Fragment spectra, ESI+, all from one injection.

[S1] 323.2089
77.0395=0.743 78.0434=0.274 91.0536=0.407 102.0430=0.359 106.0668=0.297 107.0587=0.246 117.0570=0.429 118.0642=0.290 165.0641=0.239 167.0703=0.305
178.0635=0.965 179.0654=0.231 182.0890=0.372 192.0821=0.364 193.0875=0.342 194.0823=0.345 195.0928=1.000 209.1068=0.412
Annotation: Tentative formulas, best first: C21H27N2O+ 0.37. It comes off at 106 s.

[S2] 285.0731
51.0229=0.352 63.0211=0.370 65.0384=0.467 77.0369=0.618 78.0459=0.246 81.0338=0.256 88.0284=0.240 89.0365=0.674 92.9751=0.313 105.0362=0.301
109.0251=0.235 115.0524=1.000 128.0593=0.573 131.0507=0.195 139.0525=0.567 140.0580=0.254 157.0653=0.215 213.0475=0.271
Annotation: Low-mass fragments fit 51.0229 C4H3+. It comes off at 89 s.

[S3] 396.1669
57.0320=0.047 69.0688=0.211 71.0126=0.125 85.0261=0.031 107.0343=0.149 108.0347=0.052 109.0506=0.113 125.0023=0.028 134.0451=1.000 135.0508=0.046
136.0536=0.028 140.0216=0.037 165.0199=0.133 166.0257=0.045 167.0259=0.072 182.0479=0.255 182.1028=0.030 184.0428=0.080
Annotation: Low-mass fragments fit 71.0126 C3H3O2+, 69.0688 C5H9+. It comes off at 107 s.

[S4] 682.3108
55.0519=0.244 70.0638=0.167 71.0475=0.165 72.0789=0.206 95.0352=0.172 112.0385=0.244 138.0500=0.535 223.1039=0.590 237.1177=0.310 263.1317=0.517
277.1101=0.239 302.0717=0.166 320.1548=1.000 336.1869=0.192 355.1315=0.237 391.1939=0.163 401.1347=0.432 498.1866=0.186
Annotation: Low-mass fragments fit 72.0789 C4H10N+, 70.0638 C4H8N+. It comes off at 98 s.

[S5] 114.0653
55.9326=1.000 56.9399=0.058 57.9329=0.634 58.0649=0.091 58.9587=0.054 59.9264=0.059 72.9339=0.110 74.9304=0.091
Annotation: Ion formula C4H8N3O+; adduct and structure open. A better scan would help confirm this. Some main peaks are unassigned, so the spectrum may be mixed. It comes off at 26 s.

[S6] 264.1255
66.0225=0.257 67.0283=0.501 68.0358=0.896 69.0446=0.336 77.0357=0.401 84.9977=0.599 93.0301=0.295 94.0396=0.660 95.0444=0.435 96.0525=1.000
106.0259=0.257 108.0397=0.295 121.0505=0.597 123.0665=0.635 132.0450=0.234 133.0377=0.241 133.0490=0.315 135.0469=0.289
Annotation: Low-mass fragments fit 69.0446 C3H5N2+, 67.0283 C3H3N2+. It comes off at 87 s.

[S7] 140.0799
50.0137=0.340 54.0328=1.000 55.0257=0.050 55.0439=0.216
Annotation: Likely formula C6H9N3O ([M+H]+, ion C6H10N3O+). A better scan would help confirm this. Estimated probability 0.79. It comes off at 30 s.
Peak assignments: m/z 54.0328 C3H4N+

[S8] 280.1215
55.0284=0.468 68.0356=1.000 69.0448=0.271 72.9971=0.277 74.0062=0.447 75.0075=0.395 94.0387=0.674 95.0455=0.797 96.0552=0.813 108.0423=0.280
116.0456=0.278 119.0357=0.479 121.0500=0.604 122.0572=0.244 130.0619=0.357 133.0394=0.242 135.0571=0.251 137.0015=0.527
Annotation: Low-mass fragments fit 75.0075 C2H3O3+, 69.0448 C3H5N2+, 55.0284 C2H3N2+. It comes off at 65 s.

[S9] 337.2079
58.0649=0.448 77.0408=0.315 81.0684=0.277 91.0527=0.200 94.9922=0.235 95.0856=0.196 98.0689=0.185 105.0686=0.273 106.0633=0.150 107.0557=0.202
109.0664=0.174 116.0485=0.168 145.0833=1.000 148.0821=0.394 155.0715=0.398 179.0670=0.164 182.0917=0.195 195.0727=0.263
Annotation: Low-mass fragments fit 95.0856 C7H11+, 58.0649 C3H8N+. It comes off at 84 s.

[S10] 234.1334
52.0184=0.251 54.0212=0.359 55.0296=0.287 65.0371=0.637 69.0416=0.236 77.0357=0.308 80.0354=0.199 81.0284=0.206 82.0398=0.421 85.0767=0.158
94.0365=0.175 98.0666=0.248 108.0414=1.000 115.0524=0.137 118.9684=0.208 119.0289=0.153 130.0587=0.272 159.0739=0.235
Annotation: Tentative composition C11H16N5O+. Estimated probability 0.58. It comes off at 40 s.
Peak assignments: m/z 85.0767 C4H9N2+; m/z 82.0398 C3H4N3+; m/z 65.0371 C5H5+; m/z 55.0296 C2H3N2+; m/z 52.0184 C3H2N+

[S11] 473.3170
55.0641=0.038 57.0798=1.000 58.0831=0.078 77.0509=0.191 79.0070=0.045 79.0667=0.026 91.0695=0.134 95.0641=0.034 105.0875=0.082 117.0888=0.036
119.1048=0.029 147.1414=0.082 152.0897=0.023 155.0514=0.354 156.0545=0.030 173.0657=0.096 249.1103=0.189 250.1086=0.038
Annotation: Ion formula C29H46O3P+; adduct and structure open. A better scan would help confirm this. Some main peaks are unassigned, so the spectrum may be mixed. It comes off at 184 s.

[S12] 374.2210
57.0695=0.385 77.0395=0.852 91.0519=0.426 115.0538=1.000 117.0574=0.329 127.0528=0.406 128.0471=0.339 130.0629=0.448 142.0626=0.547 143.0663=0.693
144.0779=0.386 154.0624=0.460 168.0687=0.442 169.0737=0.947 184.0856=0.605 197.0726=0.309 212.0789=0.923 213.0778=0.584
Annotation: Ion formula C24H28N3O+; adduct and structure open. A better scan would help confirm this. Some main peaks are unassigned, so the spectrum may be mixed. It comes off at 167 s.

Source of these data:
Source: Antarctic bacteria
Instrument: Agilent QTOF
Preparation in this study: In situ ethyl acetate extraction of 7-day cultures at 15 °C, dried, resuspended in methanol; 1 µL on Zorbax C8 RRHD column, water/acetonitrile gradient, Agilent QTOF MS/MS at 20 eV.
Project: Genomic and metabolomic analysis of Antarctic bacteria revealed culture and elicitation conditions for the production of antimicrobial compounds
Tags: Metabolome, Antarctic, Bacteria
